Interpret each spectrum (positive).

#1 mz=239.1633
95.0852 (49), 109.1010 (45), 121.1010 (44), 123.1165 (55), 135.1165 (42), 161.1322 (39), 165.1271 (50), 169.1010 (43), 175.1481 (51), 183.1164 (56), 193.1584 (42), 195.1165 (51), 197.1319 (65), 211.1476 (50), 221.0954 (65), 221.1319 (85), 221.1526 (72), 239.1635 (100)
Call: Best ion formula, uncertain: C14H23O3+. Confidence 0.74. Retention time: 1100 s.
Peak assignments: 239.1635 precursor | 221.1526 C14H21O2+ (H2O lost) | 193.1584 C13H21O+ (CH2O2 lost) | 175.1481 C13H19+ (CH2O2 + H2O lost) | 169.1010 C13H13+ (CH10O3 lost) | 165.1271 C11H17O+ (C3H6O2 lost) | 161.1322 C12H17+ (C2H6O3 lost) | 135.1165 C10H15+ (C4H8O3 lost) | 123.1165 C9H15+ (C5H8O3 lost) | 121.1010 C9H13+ (C5H10O3 lost) | 109.1010 C8H13+ (C6H10O3 lost) | 95.0852 C7H11+ (C7H12O3 lost)

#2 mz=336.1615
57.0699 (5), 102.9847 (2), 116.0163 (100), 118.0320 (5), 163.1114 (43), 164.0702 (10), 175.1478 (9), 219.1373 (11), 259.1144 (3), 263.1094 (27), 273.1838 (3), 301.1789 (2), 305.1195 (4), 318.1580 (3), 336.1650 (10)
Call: Ion C18H26NO3S+, likely [M+H]+ of C18H25NO3S; structure open. Confidence 0.81. Retention time: 1101 s.
Peak assignments: 336.1650 precursor | 305.1195 C17H21O3S+ (CH5N lost) | 263.1094 C15H19O2S+ (C3H7NO lost) | 219.1373 C14H19O2+ (C4H7NOS lost) | 175.1478 C13H19+ (C5H7NO3S lost) | 164.0702 C9H10NO2+ (C9H16OS lost) | 163.1114 C11H15O+ (C7H11NO2S lost) | 118.0320 C4H8NOS+ | 116.0163 C4H6NOS+ | 57.0699 C4H9+

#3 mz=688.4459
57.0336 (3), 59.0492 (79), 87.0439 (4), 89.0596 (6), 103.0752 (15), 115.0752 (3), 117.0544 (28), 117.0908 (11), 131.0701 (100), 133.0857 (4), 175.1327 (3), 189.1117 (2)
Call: Ion C32H66NO14+, likely [M+NH4]+ of C32H62O14; structure open. Likely class: Carboxylic acids and derivatives. Confidence 0.88. Retention time: 1101 s.
Peak assignments: 133.0857 C6H13O3+ | 131.0701 C6H11O3+ | 117.0908 C6H13O2+ | 117.0544 C5H9O3+ | 103.0752 C5H11O2+ | 89.0596 C4H9O2+ | 59.0492 C3H7O+

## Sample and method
MS platform: Q Exactive HF
Material: river surface water
Setting: river, Luxembourg monitoring
Method: LC-HRMS Q Exactive HF, positive mode
Extract: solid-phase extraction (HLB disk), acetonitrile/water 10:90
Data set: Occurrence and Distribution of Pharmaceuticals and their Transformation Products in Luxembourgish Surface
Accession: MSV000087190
